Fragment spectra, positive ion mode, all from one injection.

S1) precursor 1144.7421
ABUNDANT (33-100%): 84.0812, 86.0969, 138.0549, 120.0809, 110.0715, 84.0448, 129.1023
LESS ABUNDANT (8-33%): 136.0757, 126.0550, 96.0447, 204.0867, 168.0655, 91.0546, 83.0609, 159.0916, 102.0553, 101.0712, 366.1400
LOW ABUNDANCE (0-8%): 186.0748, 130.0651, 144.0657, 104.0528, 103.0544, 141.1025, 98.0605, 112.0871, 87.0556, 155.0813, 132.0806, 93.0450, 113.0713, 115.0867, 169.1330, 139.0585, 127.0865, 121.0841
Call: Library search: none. No formula scored well. Small ions: 159.0916 C10H11N2+, 144.0657 C6H10NO3+, 141.1025 C7H13N2O+, 132.0806 C9H10N+, 130.0651 C9H8N+, 120.0809 C8H10N+, 115.0867 C5H11N2O+, 113.0713 C5H9N2O+, 112.0871 C5H10N3+, 110.0715 C5H8N3+, 103.0544 C8H7+, 102.0553 C4H8NO2+, 101.0712 C4H9N2O+, 98.0605 C5H8NO+, 96.0447 C5H6NO+, 93.0450 C5H5N2+, 91.0546 C7H7+, 87.0556 C3H7N2O+, 86.0969 C5H12N+, 84.0812 C5H10N+, 84.0448 C4H6NO+, 83.0609 C4H7N2+. Possible markers: 120.0809 (phenylalanine immonium), 110.0715 (histidine immonium), 86.0969 (leucine or isoleucine immonium). Retention 355 s.

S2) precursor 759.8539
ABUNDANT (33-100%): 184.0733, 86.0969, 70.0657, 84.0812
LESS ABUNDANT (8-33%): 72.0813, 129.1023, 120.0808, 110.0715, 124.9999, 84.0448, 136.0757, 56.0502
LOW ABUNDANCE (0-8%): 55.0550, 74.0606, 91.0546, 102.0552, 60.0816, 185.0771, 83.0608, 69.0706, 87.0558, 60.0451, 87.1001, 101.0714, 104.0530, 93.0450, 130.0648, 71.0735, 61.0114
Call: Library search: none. No formula scored well. Small ions: 120.0808 C8H10N+, 110.0715 C5H8N3+, 102.0552 C4H8NO2+, 91.0546 C7H7+, 86.0969 C5H12N+, 84.0812 C5H10N+, 84.0448 C4H6NO+, 74.0606 C3H8NO+, 72.0813 C4H10N+, 70.0657 C4H8N+, 60.0816 C3H10N+, 56.0502 C3H6N+, 55.0550 C4H7+. Possible markers: 120.0808 (phenylalanine immonium), 110.0715 (histidine immonium), 84.0812 (lysine or pipecolate immonium). Retention 357 s.

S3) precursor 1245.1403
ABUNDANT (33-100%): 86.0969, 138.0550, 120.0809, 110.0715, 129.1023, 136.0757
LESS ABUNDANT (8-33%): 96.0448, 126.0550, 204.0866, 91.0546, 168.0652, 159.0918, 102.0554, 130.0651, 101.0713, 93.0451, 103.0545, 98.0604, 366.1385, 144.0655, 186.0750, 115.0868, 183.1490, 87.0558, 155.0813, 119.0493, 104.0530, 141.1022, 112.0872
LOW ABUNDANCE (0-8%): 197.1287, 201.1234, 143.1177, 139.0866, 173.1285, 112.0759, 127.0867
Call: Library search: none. No formula scored well. Small ions: 159.0918 C10H11N2+, 144.0655 C6H10NO3+, 130.0651 C9H8N+, 120.0809 C8H10N+, 115.0868 C5H11N2O+, 112.0872 C5H10N3+, 110.0715 C5H8N3+, 103.0545 C8H7+, 102.0554 C4H8NO2+, 101.0713 C4H9N2O+, 98.0604 C5H8NO+, 96.0448 C5H6NO+, 93.0451 C5H5N2+, 91.0546 C7H7+, 87.0558 C3H7N2O+, 86.0969 C5H12N+. Possible markers: 159.0918 (tryptophan immonium), 120.0809 (phenylalanine immonium), 110.0715 (histidine immonium). Retention 357 s.

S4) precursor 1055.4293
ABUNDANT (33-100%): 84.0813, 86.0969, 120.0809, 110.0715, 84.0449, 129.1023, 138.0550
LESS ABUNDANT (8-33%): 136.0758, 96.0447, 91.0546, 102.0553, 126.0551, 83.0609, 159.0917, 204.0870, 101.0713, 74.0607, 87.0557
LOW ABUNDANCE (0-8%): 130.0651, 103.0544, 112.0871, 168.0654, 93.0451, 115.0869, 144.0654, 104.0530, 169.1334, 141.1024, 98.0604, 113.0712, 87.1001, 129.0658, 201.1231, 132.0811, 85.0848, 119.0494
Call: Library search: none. No formula scored well. Small ions: 159.0917 C10H11N2+, 144.0654 C6H10NO3+, 130.0651 C9H8N+, 129.0658 C5H9N2O2+, 120.0809 C8H10N+, 115.0869 C5H11N2O+, 113.0712 C5H9N2O+, 112.0871 C5H10N3+, 110.0715 C5H8N3+, 103.0544 C8H7+, 102.0553 C4H8NO2+, 101.0713 C4H9N2O+, 98.0604 C5H8NO+, 96.0447 C5H6NO+, 93.0451 C5H5N2+, 91.0546 C7H7+, 87.0557 C3H7N2O+, 86.0969 C5H12N+, 84.0813 C5H10N+, 84.0449 C4H6NO+, 83.0609 C4H7N2+, 74.0607 C3H8NO+. Possible markers: 120.0809 (phenylalanine immonium), 110.0715 (histidine immonium), 86.0969 (leucine or isoleucine immonium). Retention 357 s.

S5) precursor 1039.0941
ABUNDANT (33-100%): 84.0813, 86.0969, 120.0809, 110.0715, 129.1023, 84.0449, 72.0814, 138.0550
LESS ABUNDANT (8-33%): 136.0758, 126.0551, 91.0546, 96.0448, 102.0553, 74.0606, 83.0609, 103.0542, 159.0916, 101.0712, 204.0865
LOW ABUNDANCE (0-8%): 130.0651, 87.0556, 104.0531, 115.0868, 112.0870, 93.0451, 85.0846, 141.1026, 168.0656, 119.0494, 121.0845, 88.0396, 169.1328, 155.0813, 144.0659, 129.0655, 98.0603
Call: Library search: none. No formula scored well. Small ions: 159.0916 C10H11N2+, 141.1026 C7H13N2O+, 130.0651 C9H8N+, 120.0809 C8H10N+, 115.0868 C5H11N2O+, 112.0870 C5H10N3+, 110.0715 C5H8N3+, 103.0542 C8H7+, 102.0553 C4H8NO2+, 101.0712 C4H9N2O+, 96.0448 C5H6NO+, 93.0451 C5H5N2+, 91.0546 C7H7+, 88.0396 C3H6NO2+, 87.0556 C3H7N2O+, 86.0969 C5H12N+, 84.0813 C5H10N+, 84.0449 C4H6NO+, 83.0609 C4H7N2+, 74.0606 C3H8NO+, 72.0814 C4H10N+. Possible markers: 120.0809 (phenylalanine immonium), 110.0715 (histidine immonium), 86.0969 (leucine or isoleucine immonium). Retention 357 s.

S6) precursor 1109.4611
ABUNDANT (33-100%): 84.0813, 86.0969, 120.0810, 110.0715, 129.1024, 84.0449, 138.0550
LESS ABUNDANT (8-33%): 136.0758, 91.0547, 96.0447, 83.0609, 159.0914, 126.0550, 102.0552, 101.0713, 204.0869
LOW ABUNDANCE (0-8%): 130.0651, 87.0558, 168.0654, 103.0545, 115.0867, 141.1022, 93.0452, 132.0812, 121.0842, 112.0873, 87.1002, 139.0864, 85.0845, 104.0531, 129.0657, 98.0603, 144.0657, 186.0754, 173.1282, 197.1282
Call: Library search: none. No formula scored well. Small ions: 159.0914 C10H11N2+, 132.0812 C9H10N+, 130.0651 C9H8N+, 129.0657 C5H9N2O2+, 120.0810 C8H10N+, 115.0867 C5H11N2O+, 112.0873 C5H10N3+, 110.0715 C5H8N3+, 103.0545 C8H7+, 102.0552 C4H8NO2+, 101.0713 C4H9N2O+, 96.0447 C5H6NO+, 93.0452 C5H5N2+, 91.0547 C7H7+, 87.0558 C3H7N2O+, 86.0969 C5H12N+, 84.0813 C5H10N+, 84.0449 C4H6NO+, 83.0609 C4H7N2+. Possible markers: 120.0810 (phenylalanine immonium), 110.0715 (histidine immonium), 86.0969 (leucine or isoleucine immonium). Retention 359 s.

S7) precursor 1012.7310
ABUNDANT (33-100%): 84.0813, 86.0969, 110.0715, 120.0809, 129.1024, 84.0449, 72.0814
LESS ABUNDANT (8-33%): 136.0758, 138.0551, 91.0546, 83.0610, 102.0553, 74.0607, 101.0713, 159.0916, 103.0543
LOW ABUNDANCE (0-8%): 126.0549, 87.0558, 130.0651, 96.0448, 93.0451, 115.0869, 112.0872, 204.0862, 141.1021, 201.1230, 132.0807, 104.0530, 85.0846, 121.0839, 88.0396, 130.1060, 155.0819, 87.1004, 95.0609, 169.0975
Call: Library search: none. No formula scored well. Small ions: 159.0916 C10H11N2+, 132.0807 C9H10N+, 130.0651 C9H8N+, 120.0809 C8H10N+, 115.0869 C5H11N2O+, 112.0872 C5H10N3+, 110.0715 C5H8N3+, 103.0543 C8H7+, 102.0553 C4H8NO2+, 101.0713 C4H9N2O+, 96.0448 C5H6NO+, 93.0451 C5H5N2+, 91.0546 C7H7+, 87.0558 C3H7N2O+, 86.0969 C5H12N+, 84.0813 C5H10N+, 84.0449 C4H6NO+, 83.0610 C4H7N2+, 74.0607 C3H8NO+, 72.0814 C4H10N+. Possible markers: 120.0809 (phenylalanine immonium), 110.0715 (histidine immonium), 86.0969 (leucine or isoleucine immonium). Retention 361 s.

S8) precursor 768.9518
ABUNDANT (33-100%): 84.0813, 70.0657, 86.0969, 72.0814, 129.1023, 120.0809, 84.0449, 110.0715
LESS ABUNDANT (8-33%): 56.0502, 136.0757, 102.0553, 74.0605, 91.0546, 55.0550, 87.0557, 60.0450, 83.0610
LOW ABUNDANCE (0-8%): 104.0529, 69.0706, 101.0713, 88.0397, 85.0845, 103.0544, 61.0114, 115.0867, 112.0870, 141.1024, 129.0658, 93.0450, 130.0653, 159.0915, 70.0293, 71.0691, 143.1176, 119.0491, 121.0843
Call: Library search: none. No formula scored well. Small ions: 129.0658 C5H9N2O2+, 120.0809 C8H10N+, 115.0867 C5H11N2O+, 112.0870 C5H10N3+, 110.0715 C5H8N3+, 103.0544 C8H7+, 102.0553 C4H8NO2+, 101.0713 C4H9N2O+, 91.0546 C7H7+, 88.0397 C3H6NO2+, 87.0557 C3H7N2O+, 86.0969 C5H12N+, 84.0813 C5H10N+, 84.0449 C4H6NO+, 83.0610 C4H7N2+, 74.0605 C3H8NO+, 72.0814 C4H10N+, 70.0657 C4H8N+, 69.0706 C5H9+, 60.0450 C2H6NO+, 56.0502 C3H6N+, 55.0550 C4H7+. Possible markers: 120.0809 (phenylalanine immonium), 110.0715 (histidine immonium), 86.0969 (leucine or isoleucine immonium). Retention 362 s.

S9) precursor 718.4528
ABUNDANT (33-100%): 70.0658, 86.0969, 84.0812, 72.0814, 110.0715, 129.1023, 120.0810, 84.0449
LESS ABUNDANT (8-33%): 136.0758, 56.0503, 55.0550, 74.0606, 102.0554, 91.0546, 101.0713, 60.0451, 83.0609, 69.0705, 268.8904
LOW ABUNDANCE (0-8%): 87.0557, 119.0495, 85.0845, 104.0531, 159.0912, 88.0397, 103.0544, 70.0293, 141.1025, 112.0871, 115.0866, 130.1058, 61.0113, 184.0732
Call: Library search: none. No formula scored well. Small ions: 141.1025 C7H13N2O+, 120.0810 C8H10N+, 112.0871 C5H10N3+, 110.0715 C5H8N3+, 103.0544 C8H7+, 102.0554 C4H8NO2+, 101.0713 C4H9N2O+, 91.0546 C7H7+, 88.0397 C3H6NO2+, 87.0557 C3H7N2O+, 86.0969 C5H12N+, 84.0812 C5H10N+, 84.0449 C4H6NO+, 83.0609 C4H7N2+, 74.0606 C3H8NO+, 72.0814 C4H10N+, 70.0658 C4H8N+, 70.0293 C3H4NO+, 69.0705 C5H9+, 60.0451 C2H6NO+, 56.0503 C3H6N+, 55.0550 C4H7+. Possible markers: 120.0810 (phenylalanine immonium), 110.0715 (histidine immonium), 84.0812 (lysine or pipecolate immonium). Retention 362 s.

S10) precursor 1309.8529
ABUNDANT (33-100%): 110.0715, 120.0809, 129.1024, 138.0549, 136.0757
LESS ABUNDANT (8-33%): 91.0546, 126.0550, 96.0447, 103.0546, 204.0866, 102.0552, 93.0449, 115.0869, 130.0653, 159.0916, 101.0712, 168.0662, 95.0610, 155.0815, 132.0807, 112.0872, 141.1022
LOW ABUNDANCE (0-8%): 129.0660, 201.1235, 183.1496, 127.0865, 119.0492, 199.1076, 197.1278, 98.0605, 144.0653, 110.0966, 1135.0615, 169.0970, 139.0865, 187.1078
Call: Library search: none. No formula scored well. Small ions: 168.0662 C8H10NO3+, 159.0916 C10H11N2+, 144.0653 C6H10NO3+, 132.0807 C9H10N+, 130.0653 C9H8N+, 129.0660 C5H9N2O2+, 120.0809 C8H10N+, 115.0869 C5H11N2O+, 112.0872 C5H10N3+, 110.0966 C7H12N+, 110.0715 C5H8N3+, 103.0546 C8H7+, 102.0552 C4H8NO2+, 101.0712 C4H9N2O+, 98.0605 C5H8NO+, 96.0447 C5H6NO+, 95.0610 C5H7N2+, 93.0449 C5H5N2+, 91.0546 C7H7+. Possible markers: 120.0809 (phenylalanine immonium), 110.0715 (histidine immonium), 91.0546 (benzyl or tropylium). Retention 363 s.

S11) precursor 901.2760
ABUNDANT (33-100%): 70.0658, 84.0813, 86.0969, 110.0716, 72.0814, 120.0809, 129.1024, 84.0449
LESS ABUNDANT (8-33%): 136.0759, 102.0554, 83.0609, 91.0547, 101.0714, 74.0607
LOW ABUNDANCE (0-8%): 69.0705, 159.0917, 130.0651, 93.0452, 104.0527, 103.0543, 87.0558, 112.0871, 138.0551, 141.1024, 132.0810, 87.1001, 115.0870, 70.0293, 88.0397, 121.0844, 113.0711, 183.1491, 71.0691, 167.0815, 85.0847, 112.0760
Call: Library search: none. No formula scored well. Small ions: 159.0917 C10H11N2+, 132.0810 C9H10N+, 130.0651 C9H8N+, 120.0809 C8H10N+, 115.0870 C5H11N2O+, 112.0871 C5H10N3+, 110.0716 C5H8N3+, 103.0543 C8H7+, 102.0554 C4H8NO2+, 101.0714 C4H9N2O+, 93.0452 C5H5N2+, 91.0547 C7H7+, 87.0558 C3H7N2O+, 86.0969 C5H12N+, 84.0813 C5H10N+, 84.0449 C4H6NO+, 83.0609 C4H7N2+, 74.0607 C3H8NO+, 72.0814 C4H10N+, 70.0658 C4H8N+, 69.0705 C5H9+. Possible markers: 120.0809 (phenylalanine immonium), 110.0716 (histidine immonium), 86.0969 (leucine or isoleucine immonium). Retention 364 s.

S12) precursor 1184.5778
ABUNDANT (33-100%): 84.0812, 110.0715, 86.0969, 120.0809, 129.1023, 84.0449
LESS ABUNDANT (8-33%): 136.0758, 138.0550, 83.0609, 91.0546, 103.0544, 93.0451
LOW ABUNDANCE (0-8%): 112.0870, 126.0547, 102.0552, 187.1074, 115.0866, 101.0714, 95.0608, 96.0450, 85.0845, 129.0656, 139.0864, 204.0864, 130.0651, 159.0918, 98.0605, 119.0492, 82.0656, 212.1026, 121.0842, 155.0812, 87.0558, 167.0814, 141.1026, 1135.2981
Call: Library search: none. No formula scored well. Small ions: 159.0918 C10H11N2+, 130.0651 C9H8N+, 129.0656 C5H9N2O2+, 120.0809 C8H10N+, 115.0866 C5H11N2O+, 112.0870 C5H10N3+, 110.0715 C5H8N3+, 103.0544 C8H7+, 102.0552 C4H8NO2+, 101.0714 C4H9N2O+, 98.0605 C5H8NO+, 96.0450 C5H6NO+, 95.0608 C5H7N2+, 93.0451 C5H5N2+, 91.0546 C7H7+, 86.0969 C5H12N+, 84.0812 C5H10N+, 84.0449 C4H6NO+, 83.0609 C4H7N2+. Possible markers: 120.0809 (phenylalanine immonium), 110.0715 (histidine immonium), 86.0969 (leucine or isoleucine immonium). Retention 366 s.

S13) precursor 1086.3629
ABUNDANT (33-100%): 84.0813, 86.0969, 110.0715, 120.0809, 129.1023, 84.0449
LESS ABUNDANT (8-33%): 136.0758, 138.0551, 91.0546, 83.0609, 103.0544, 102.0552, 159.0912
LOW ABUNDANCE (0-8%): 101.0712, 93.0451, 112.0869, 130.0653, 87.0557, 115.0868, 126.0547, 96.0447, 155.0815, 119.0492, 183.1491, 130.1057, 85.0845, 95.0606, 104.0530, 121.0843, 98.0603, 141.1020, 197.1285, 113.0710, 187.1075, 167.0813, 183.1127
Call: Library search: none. No formula scored well. Small ions: 130.0653 C9H8N+, 120.0809 C8H10N+, 115.0868 C5H11N2O+, 112.0869 C5H10N3+, 110.0715 C5H8N3+, 103.0544 C8H7+, 102.0552 C4H8NO2+, 101.0712 C4H9N2O+, 96.0447 C5H6NO+, 93.0451 C5H5N2+, 91.0546 C7H7+, 87.0557 C3H7N2O+, 86.0969 C5H12N+, 84.0813 C5H10N+, 84.0449 C4H6NO+, 83.0609 C4H7N2+. Possible markers: 120.0809 (phenylalanine immonium), 110.0715 (histidine immonium), 86.0969 (leucine or isoleucine immonium). Retention 367 s.

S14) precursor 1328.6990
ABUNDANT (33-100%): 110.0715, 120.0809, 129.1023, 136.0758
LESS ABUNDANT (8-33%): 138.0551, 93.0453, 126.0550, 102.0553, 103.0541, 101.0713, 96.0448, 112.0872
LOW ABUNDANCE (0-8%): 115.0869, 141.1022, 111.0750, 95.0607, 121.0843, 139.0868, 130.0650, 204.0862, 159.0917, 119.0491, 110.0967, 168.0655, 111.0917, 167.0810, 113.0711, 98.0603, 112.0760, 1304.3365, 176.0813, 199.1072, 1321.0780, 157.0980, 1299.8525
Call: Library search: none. No formula scored well. Small ions: 159.0917 C10H11N2+, 130.0650 C9H8N+, 120.0809 C8H10N+, 115.0869 C5H11N2O+, 113.0711 C5H9N2O+, 112.0872 C5H10N3+, 111.0917 C6H11N2+, 110.0967 C7H12N+, 110.0715 C5H8N3+, 103.0541 C8H7+, 102.0553 C4H8NO2+, 101.0713 C4H9N2O+, 96.0448 C5H6NO+, 95.0607 C5H7N2+, 93.0453 C5H5N2+. Possible markers: 120.0809 (phenylalanine immonium), 110.0715 (histidine immonium). Retention 367 s.

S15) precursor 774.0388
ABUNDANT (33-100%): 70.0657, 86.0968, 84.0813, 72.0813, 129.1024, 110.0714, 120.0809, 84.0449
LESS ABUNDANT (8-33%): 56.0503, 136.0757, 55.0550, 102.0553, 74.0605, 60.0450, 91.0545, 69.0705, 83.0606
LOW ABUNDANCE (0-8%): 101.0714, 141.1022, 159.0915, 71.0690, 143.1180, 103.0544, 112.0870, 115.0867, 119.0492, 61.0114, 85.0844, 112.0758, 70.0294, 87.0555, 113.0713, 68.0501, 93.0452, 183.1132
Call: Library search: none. No formula scored well. Small ions: 120.0809 C8H10N+, 110.0714 C5H8N3+, 102.0553 C4H8NO2+, 101.0714 C4H9N2O+, 91.0545 C7H7+, 86.0968 C5H12N+, 84.0813 C5H10N+, 84.0449 C4H6NO+, 83.0606 C4H7N2+, 74.0605 C3H8NO+, 72.0813 C4H10N+, 70.0657 C4H8N+, 69.0705 C5H9+, 60.0450 C2H6NO+, 56.0503 C3H6N+, 55.0550 C4H7+. Possible markers: 120.0809 (phenylalanine immonium), 110.0714 (histidine immonium), 86.0968 (leucine or isoleucine immonium). Retention 369 s.

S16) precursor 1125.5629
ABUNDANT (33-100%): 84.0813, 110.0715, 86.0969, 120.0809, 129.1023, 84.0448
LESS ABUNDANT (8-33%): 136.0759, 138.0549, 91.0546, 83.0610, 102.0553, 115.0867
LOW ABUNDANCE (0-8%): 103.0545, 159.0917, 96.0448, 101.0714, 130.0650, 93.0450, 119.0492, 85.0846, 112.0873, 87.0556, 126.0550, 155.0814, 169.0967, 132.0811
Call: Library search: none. No formula scored well. Small ions: 159.0917 C10H11N2+, 130.0650 C9H8N+, 120.0809 C8H10N+, 115.0867 C5H11N2O+, 112.0873 C5H10N3+, 110.0715 C5H8N3+, 103.0545 C8H7+, 102.0553 C4H8NO2+, 101.0714 C4H9N2O+, 96.0448 C5H6NO+, 93.0450 C5H5N2+, 91.0546 C7H7+, 87.0556 C3H7N2O+, 86.0969 C5H12N+, 84.0813 C5H10N+, 84.0448 C4H6NO+, 83.0610 C4H7N2+. Possible markers: 120.0809 (phenylalanine immonium), 110.0715 (histidine immonium), 86.0969 (leucine or isoleucine immonium). Retention 370 s.

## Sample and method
MS platform: Q Exactive
Preparation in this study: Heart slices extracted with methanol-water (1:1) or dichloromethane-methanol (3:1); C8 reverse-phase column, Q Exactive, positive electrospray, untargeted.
Run type: pooled QC
Method: C8 column, positive mode, Q Exactive
Dataset: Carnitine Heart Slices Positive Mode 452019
